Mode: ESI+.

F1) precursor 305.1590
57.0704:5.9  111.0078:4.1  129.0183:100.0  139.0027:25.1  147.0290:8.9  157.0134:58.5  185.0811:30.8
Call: [M+H]+ of C14H24O7; a weak lead is 5-butoxy-3-butoxycarbonyl-3-hydroxy-5-oxopentanoic acid, CCCCOC(=O)CC(O)(CC(=O)O)C(=O)OCCCC or something close to it. Class: Carboxylic acids and derivatives. (p = 0.52). Elutes at 4.3 min.
Possible structures for C14H24O7 [M+H]+ (probability): 5-butoxy-3-butoxycarbonyl-3-hydroxy-5-oxopentanoic acid, CCCCOC(=O)CC(O)(CC(=O)O)C(=O)OCCCC 0.36; 1,3-Dibutyl citrate, CCCCOC(=O)CC(O)(CC(=O)OCCCC)C(=O)O 0.22; CCCCOC(=O)CC(O)(CC(=O)OCC)C(=O)OCC 0.03; not listed 0.39
Annotated peaks: m/z 185.0811 C9H13O4+; m/z 157.0134 C6H5O5+; m/z 147.0290 C5H7O5+; m/z 129.0183 C5H5O4+; m/z 111.0078 C5H3O3+; m/z 57.0704 C4H9+

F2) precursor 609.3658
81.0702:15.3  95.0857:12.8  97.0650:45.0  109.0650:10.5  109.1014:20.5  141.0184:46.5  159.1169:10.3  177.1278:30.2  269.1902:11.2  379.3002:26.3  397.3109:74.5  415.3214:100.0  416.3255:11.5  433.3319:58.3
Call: Ion C33H53O10+, likely [M+H]+ of C33H52O10; structure open. (p = 0.89). Elutes at 4.1 min.
Annotated peaks: m/z 433.3319 C27H45O4+; m/z 415.3214 C27H43O3+; m/z 397.3109 C27H41O2+; m/z 379.3002 C27H39O+; m/z 269.1902 C19H25O+; m/z 177.1278 C12H17O+; m/z 159.1169 C12H15+; m/z 141.0184 C6H5O4+; m/z 109.1014 C8H13+; m/z 109.0650 C7H9O+; m/z 97.0650 C6H9O+; m/z 95.0857 C7H11+; m/z 81.0702 C6H9+

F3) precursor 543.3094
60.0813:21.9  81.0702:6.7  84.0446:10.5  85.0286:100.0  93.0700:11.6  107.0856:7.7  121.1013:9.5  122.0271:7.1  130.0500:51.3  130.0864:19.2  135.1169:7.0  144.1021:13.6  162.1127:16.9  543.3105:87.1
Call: By mass alone: 135.1169 C10H15+, 130.0864 C6H12NO2+, 130.0500 C5H8NO3+, 121.1013 C9H13+, 107.0856 C8H11+, 93.0700 C7H9+, 85.0286 C4H5O2+, 84.0446 C4H6NO+, 81.0702 C6H9+, 60.0813 C3H10N+. Possible markers: 85.0286 (the acylcarnitine marker). Ranked ion formulas (unconfirmed): C27H47N2O7S+, score 0.40. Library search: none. Elutes at 4.3 min.

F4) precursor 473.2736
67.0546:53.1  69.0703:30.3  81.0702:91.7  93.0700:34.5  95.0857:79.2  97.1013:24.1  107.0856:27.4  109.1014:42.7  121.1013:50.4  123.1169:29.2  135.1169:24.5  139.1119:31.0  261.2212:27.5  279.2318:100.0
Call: Best ion formula, uncertain: C24H41O9+. (p = 0.64). Elutes at 4.1 min.
Annotated peaks: m/z 279.2318 C18H31O2+; m/z 261.2212 C18H29O+; m/z 139.1119 C9H15O+; m/z 135.1169 C10H15+; m/z 123.1169 C9H15+; m/z 121.1013 C9H13+; m/z 109.1014 C8H13+; m/z 107.0856 C8H11+; m/z 97.1013 C7H13+; m/z 95.0857 C7H11+; m/z 93.0700 C7H9+; m/z 81.0702 C6H9+; m/z 69.0703 C5H9+; m/z 67.0546 C5H7+

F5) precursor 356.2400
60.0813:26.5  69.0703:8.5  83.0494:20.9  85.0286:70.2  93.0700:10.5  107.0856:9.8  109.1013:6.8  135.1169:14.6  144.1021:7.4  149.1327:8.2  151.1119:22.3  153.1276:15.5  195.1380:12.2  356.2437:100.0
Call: By mass alone: 149.1327 C11H17+, 135.1169 C10H15+, 109.1013 C8H13+, 107.0856 C8H11+, 93.0700 C7H9+, 85.0286 C4H5O2+, 83.0494 C5H7O+, 69.0703 C5H9+, 60.0813 C3H10N+. Possible markers: 85.0286 (the acylcarnitine marker). Formula: undetermined. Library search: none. Elutes at 4.0 min.

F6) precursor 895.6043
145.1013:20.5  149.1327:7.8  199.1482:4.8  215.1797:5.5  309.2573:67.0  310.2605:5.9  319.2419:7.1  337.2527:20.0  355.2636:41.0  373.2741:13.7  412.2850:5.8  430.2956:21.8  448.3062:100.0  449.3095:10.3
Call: Best ion formula, uncertain: C52H83N2O10+. (p = 0.89). Elutes at 4.1 min.
Annotated peaks: m/z 448.3062 C26H42NO5+; m/z 430.2956 C26H40NO4+; m/z 412.2850 C26H38NO3+; m/z 373.2741 C24H37O3+; m/z 355.2636 C24H35O2+; m/z 337.2527 C24H33O+; m/z 319.2419 C24H31+; m/z 309.2573 C23H33+; m/z 215.1797 C16H23+; m/z 199.1482 C15H19+; m/z 149.1327 C11H17+; m/z 145.1013 C11H13+

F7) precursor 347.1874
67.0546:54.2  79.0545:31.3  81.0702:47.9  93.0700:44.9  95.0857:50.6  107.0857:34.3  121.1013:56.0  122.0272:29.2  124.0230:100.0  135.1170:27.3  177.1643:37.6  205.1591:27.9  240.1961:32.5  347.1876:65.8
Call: Ion C20H27O5+, likely [M+H]+ of C20H26O5; structure open. This scan alone may not settle the call. (p = 0.83). Elutes at 4.0 min.
Annotated peaks: m/z 347.1876 precursor; m/z 205.1591 C14H21O+; m/z 177.1643 C13H21+; m/z 135.1170 C10H15+; m/z 121.1013 C9H13+; m/z 107.0857 C8H11+; m/z 95.0857 C7H11+; m/z 93.0700 C7H9+; m/z 81.0702 C6H9+; m/z 79.0545 C6H7+; m/z 67.0546 C5H7+

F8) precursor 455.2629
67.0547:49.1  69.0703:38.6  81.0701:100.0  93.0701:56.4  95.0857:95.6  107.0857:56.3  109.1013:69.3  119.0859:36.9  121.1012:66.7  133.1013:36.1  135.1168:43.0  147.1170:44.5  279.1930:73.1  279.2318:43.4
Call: Best ion formula, uncertain: C24H39O8+. (p = 0.82). Elutes at 4.2 min.
Annotated peaks: m/z 279.2318 C18H31O2+; m/z 147.1170 C11H15+; m/z 135.1168 C10H15+; m/z 133.1013 C10H13+; m/z 121.1012 C9H13+; m/z 119.0859 C9H11+; m/z 109.1013 C8H13+; m/z 107.0857 C8H11+; m/z 95.0857 C7H11+; m/z 93.0701 C7H9+; m/z 81.0701 C6H9+; m/z 69.0703 C5H9+; m/z 67.0547 C5H7+

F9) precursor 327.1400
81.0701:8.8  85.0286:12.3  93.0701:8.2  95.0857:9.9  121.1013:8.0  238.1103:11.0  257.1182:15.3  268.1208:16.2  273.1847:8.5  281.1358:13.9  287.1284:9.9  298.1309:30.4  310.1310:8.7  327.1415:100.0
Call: Neutral losses: CH2O2 to 281.1358. By mass alone: 121.1013 C9H13+, 95.0857 C7H11+, 93.0701 C7H9+, 85.0286 C4H5O2+, 81.0701 C6H9+. Formula: undetermined. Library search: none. Elutes at 4.3 min.

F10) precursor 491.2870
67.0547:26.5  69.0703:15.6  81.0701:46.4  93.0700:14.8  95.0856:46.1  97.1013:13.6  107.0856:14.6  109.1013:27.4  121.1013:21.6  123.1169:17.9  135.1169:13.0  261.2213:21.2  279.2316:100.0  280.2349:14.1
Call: Ion C24H43O10+, likely [M+H]+ of C24H42O10; structure open. Class: Fatty Acyls. (p = 0.87). Elutes at 4.2 min.
Possible structures for C24H42O10 [M+H]+ (probability): 9-Hydroxy-10-O-glucuronoside-12Z-octadecenoate, CCCCCC=CCC(OC1OC(C(=O)O)C(O)C(O)C1O)C(O)CCCCCCCC(=O)O 0.10; 12-Hydroxy-13-O-glucuronoside-octadec-9Z-enoate, CCCCCC(O)C(CC=CCCCCCCCC(=O)O)OC1OC(C(=O)O)C(O)C(O)C1O 0.08; 12-O-Glucuronoside-13-hydroxyoctadec-9Z-enoate, CCCCCC(OC1OC(C(=O)O)C(O)C(O)C1O)C(O)CC=CCCCCCCCC(=O)O 0.08; not listed 0.74
Annotated peaks: m/z 279.2316 C18H31O2+; m/z 261.2213 C18H29O+; m/z 135.1169 C10H15+; m/z 123.1169 C9H15+; m/z 121.1013 C9H13+; m/z 109.1013 C8H13+; m/z 107.0856 C8H11+; m/z 97.1013 C7H13+; m/z 95.0856 C7H11+; m/z 93.0700 C7H9+; m/z 81.0701 C6H9+; m/z 69.0703 C5H9+; m/z 67.0547 C5H7+

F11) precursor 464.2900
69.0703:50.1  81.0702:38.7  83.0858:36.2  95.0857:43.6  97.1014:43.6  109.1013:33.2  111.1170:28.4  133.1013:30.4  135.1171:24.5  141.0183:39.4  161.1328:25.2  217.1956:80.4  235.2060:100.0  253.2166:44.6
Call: By mass alone: 161.1328 C12H17+, 135.1171 C10H15+, 133.1013 C10H13+, 111.1170 C8H15+, 109.1013 C8H13+, 97.1014 C7H13+, 95.0857 C7H11+, 83.0858 C6H11+, 81.0702 C6H9+, 69.0703 C5H9+. Ranked ion formulas (unconfirmed): C28H38N3O3+, score 0.09. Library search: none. Elutes at 4.2 min.

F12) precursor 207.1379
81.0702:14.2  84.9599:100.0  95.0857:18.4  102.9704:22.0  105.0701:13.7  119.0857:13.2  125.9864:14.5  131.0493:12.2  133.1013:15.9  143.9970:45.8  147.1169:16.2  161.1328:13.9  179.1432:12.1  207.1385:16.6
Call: Best ion formula, uncertain: C13H19O2+. Much of the strong signal is not assigned to this ion. Elutes at 4.3 min.

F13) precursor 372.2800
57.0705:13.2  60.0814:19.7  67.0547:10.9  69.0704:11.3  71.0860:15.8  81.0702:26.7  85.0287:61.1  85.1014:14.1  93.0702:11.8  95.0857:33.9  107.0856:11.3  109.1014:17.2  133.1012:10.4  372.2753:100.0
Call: By mass alone: 133.1012 C10H13+, 109.1014 C8H13+, 107.0856 C8H11+, 95.0857 C7H11+, 93.0702 C7H9+, 85.1014 C6H13+, 85.0287 C4H5O2+, 81.0702 C6H9+, 71.0860 C5H11+, 69.0704 C5H9+, 67.0547 C5H7+, 60.0814 C3H10N+, 57.0705 C4H9+. Possible markers: 85.0287 (the acylcarnitine marker). Formula: undetermined. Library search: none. Elutes at 4.1 min.

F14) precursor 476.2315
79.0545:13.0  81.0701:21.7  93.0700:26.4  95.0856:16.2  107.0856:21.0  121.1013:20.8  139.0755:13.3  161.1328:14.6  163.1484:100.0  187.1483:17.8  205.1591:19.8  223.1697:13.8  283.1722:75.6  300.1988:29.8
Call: Neutral losses: C6H8O6 to 300.1988. By mass alone: 163.1484 C12H19+, 161.1328 C12H17+, 121.1013 C9H13+, 107.0856 C8H11+, 95.0856 C7H11+, 93.0700 C7H9+, 81.0701 C6H9+, 79.0545 C6H7+. Ranked ion formulas (unconfirmed): C22H38NO8S+, score 0.37. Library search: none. Elutes at 3.9 min.

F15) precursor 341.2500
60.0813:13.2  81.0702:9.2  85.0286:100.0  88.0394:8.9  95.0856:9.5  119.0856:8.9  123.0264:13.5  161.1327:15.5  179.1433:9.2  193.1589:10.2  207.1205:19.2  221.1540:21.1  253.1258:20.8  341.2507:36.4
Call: Best ion formula, uncertain: C23H33O2+. (p = 0.74). Elutes at 3.9 min.
Annotated peaks: m/z 341.2507 precursor; m/z 221.1540 C14H21O2+; m/z 193.1589 C13H21O+; m/z 179.1433 C12H19O+; m/z 161.1327 C12H17+; m/z 119.0856 C9H11+; m/z 95.0856 C7H11+; m/z 85.0286 C4H5O2+; m/z 81.0702 C6H9+

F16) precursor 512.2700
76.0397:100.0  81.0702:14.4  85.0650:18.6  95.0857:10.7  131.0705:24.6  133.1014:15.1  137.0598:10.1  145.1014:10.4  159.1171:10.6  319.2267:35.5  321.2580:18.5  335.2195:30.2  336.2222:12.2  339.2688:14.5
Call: Best ion formula, uncertain: C26H42NO7S+. (p = 0.72). Elutes at 4.0 min.
Possible structures (probability): CC(CCC(=O)NCC(=O)O)C1CCC2C3CC=C4CC(OS(=O)(=O)O)CCC4(C)C3CCC12C as [M+H]+ 0.27; CC(CCC(=O)NCC(=O)O)C1CCC2C3C(O)CC4CC(OS(=O)(=O)O)CCC4(C)C3CCC12C as [M+H-H2O]+ 0.05; not listed 0.68
Annotated peaks: m/z 339.2688 C24H35O+; m/z 321.2580 C24H33+; m/z 319.2267 C20H31O3+; m/z 159.1171 C12H15+; m/z 145.1014 C11H13+; m/z 137.0598 C8H9O2+; m/z 133.1014 C10H13+; m/z 131.0705 C6H11O3+; m/z 95.0857 C7H11+; m/z 85.0650 C5H9O+; m/z 81.0702 C6H9+; m/z 76.0397 C2H6NO2+

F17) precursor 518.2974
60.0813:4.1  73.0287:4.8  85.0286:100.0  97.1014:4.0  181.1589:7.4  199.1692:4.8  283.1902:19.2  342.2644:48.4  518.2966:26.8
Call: Neutral losses: C6H8O6 to 342.2644. Ranked ion formulas (unconfirmed): C25H44NO10+, score 0.75; C26H48NO5S2+, score 0.13. If right, neutral C25H40O10, [M+NH4]+. Under C25H44NO10+: fragments: 342.2644 C19H36NO4+, 283.1902 C16H27O4+, 199.1692 C12H23O2+, 181.1589 C12H21O+, 97.1014 C7H13+, 85.0286 C4H5O2+, 73.0287 C3H5O2+. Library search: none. Elutes at 3.9 min.

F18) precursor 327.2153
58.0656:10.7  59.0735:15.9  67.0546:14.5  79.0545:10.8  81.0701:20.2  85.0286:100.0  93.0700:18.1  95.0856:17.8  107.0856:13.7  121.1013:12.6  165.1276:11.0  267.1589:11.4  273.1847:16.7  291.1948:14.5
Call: Best ion formula, uncertain: C18H31O5+. This scan alone may not settle the call. (p = 0.87). Elutes at 3.9 min.
Annotated peaks: m/z 291.1948 C18H27O3+ (loss of 2 H2O); m/z 273.1847 C18H25O2+ (loss of 3 H2O); m/z 267.1589 C15H23O4+ (loss of C3H8O); m/z 165.1276 C11H17O+; m/z 121.1013 C9H13+; m/z 107.0856 C8H11+; m/z 95.0856 C7H11+; m/z 93.0700 C7H9+; m/z 85.0286 C4H5O2+; m/z 81.0701 C6H9+; m/z 79.0545 C6H7+; m/z 67.0546 C5H7+

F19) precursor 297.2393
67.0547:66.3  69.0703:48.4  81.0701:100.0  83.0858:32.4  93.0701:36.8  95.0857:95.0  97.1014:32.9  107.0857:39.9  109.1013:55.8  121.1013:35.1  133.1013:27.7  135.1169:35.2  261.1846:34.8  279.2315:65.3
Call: By mass alone: 97.1014 C7H13+, 95.0857 C7H11+, 93.0701 C7H9+, 83.0858 C6H11+, 81.0701 C6H9+, 69.0703 C5H9+, 67.0547 C5H7+. Ranked ion formulas (unconfirmed): C16H34NaO3+, score 0.09. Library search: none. Elutes at 4.1 min.

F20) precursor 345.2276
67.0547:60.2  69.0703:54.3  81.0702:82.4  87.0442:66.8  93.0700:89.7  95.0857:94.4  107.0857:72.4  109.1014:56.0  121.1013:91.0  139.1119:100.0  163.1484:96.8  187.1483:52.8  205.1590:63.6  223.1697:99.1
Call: Ion C18H33O6+, likely [M+H]+ of C18H32O6; structure open. This scan alone may not settle the call. (p = 0.76). Elutes at 4.1 min.
Annotated peaks: m/z 223.1697 C14H23O2+; m/z 187.1483 C14H19+; m/z 163.1484 C12H19+; m/z 139.1119 C9H15O+; m/z 121.1013 C9H13+; m/z 109.1014 C8H13+; m/z 107.0857 C8H11+; m/z 95.0857 C7H11+; m/z 93.0700 C7H9+; m/z 87.0442 C4H7O2+; m/z 81.0702 C6H9+; m/z 69.0703 C5H9+; m/z 67.0547 C5H7+

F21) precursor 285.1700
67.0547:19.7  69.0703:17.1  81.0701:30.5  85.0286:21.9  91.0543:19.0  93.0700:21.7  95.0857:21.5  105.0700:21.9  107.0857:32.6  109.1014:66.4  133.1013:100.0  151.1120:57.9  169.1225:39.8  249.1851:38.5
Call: Best ion formula, uncertain: C15H25O5+. (p = 0.59). Elutes at 4.0 min.
Annotated peaks: m/z 169.1225 C10H17O2+; m/z 151.1120 C10H15O+; m/z 133.1013 C10H13+; m/z 109.1014 C8H13+; m/z 107.0857 C8H11+; m/z 105.0700 C8H9+; m/z 95.0857 C7H11+; m/z 93.0700 C7H9+; m/z 91.0543 C7H7+; m/z 85.0286 C4H5O2+; m/z 81.0701 C6H9+; m/z 69.0703 C5H9+; m/z 67.0547 C5H7+

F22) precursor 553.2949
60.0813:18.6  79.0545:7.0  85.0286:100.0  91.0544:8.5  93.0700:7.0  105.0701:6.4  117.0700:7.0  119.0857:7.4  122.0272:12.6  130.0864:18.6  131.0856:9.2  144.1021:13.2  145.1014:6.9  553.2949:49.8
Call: By mass alone: 145.1014 C11H13+, 144.1021 C7H14NO2+, 131.0856 C10H11+, 130.0864 C6H12NO2+, 119.0857 C9H11+, 117.0700 C9H9+, 105.0701 C8H9+, 93.0700 C7H9+, 91.0544 C7H7+, 85.0286 C4H5O2+, 79.0545 C6H7+, 60.0813 C3H10N+. Possible markers: 85.0286 (the acylcarnitine marker). Ranked ion formulas (unconfirmed): C28H45N2O7S+, score 0.21. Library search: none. Elutes at 4.1 min.

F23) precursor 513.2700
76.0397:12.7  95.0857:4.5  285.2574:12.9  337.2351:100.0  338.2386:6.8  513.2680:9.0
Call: Ion C24H42NaO10+, likely [M+Na]+ of C24H42O10; structure open. This ion alone may not settle the call. (p = 0.71). Elutes at 4.2 min.
Annotated peaks: m/z 513.2680 precursor; m/z 337.2351 C18H34NaO4+; m/z 285.2574 C21H33+; m/z 95.0857 C7H11+

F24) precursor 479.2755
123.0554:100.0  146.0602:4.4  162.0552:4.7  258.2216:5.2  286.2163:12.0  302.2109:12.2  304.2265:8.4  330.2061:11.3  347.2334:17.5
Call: Best ion formula, uncertain: C25H39N2O7+. (p = 0.59). Elutes at 4.4 min.
Annotated peaks: m/z 347.2334 C20H31N2O3+; m/z 330.2061 C20H28NO3+; m/z 304.2265 C19H30NO2+; m/z 302.2109 C19H28NO2+; m/z 286.2163 C19H28NO+; m/z 258.2216 C18H28N+; m/z 162.0552 C9H8NO2+; m/z 146.0602 C9H8NO+; m/z 123.0554 C6H7N2O+

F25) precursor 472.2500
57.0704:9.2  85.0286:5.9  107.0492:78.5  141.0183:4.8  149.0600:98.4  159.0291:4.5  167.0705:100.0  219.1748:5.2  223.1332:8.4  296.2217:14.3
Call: By mass alone: 85.0286 C4H5O2+, 57.0704 C4H9+. Formula: undetermined. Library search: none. Elutes at 4.3 min.

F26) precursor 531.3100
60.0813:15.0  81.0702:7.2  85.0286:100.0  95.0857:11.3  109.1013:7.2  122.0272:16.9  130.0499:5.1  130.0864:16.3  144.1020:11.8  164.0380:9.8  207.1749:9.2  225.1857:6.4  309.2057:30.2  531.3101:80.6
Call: By mass alone: 130.0864 C6H12NO2+, 130.0499 C5H8NO3+, 109.1013 C8H13+, 95.0857 C7H11+, 85.0286 C4H5O2+, 81.0702 C6H9+, 60.0813 C3H10N+. Possible markers: 85.0286 (the acylcarnitine marker). Ranked ion formulas (unconfirmed): C26H47N2O7S+, score 0.45. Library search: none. Elutes at 4.4 min.

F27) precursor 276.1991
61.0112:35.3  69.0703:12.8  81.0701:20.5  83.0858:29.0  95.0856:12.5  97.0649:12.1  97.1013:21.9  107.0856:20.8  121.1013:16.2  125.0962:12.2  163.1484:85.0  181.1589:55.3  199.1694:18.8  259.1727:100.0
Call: Neutral losses: NH3 to 259.1727. Ranked ion formulas (unconfirmed): C14H30NO2S+, score 0.89. If right, neutral C14H29NO2S, [M+H]+. Under C14H30NO2S+: main product ions: 259.1727 C14H27O2S+, 199.1694 C12H23O2+, 181.1589 C12H21O+, 163.1484 C12H19+, 125.0962 C8H13O+, 121.1013 C9H13+, 107.0856 C8H11+, 97.1013 C7H13+, 97.0649 C6H9O+, 95.0856 C7H11+, 83.0858 C6H11+, 81.0701 C6H9+, 69.0703 C5H9+, 61.0112 C2H5S+. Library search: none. Elutes at 4.2 min.

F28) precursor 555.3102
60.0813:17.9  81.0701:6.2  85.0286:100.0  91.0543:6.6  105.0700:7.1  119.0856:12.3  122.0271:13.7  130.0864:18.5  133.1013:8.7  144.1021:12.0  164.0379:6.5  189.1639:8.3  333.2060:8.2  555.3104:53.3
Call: By mass alone: 133.1013 C10H13+, 119.0856 C9H11+, 105.0700 C8H9+, 91.0543 C7H7+, 85.0286 C4H5O2+, 81.0701 C6H9+, 60.0813 C3H10N+. Possible markers: 85.0286 (the acylcarnitine marker). Ranked ion formulas (unconfirmed): C28H47N2O7S+, score 0.25. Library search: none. Elutes at 4.3 min.

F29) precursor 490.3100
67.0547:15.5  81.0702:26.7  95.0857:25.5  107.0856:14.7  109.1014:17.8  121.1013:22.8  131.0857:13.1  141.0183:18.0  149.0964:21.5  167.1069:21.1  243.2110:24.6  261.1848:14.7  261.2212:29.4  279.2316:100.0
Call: By mass alone: 149.0964 C10H13O+, 131.0857 C10H11+, 121.1013 C9H13+, 109.1014 C8H13+, 107.0856 C8H11+, 95.0857 C7H11+, 81.0702 C6H9+, 67.0547 C5H7+. Formula: undetermined. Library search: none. Elutes at 4.3 min.

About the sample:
Organism: Homo sapiens
Instrument: Q Exactive
Study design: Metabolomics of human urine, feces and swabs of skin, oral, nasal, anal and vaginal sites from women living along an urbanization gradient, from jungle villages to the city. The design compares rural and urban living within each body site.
Sample: extract: methanol; material: urine; clinical group: healthy; method: C18 positive ESI, Q Exactive
Study: Amerindians UrbanizationGradient
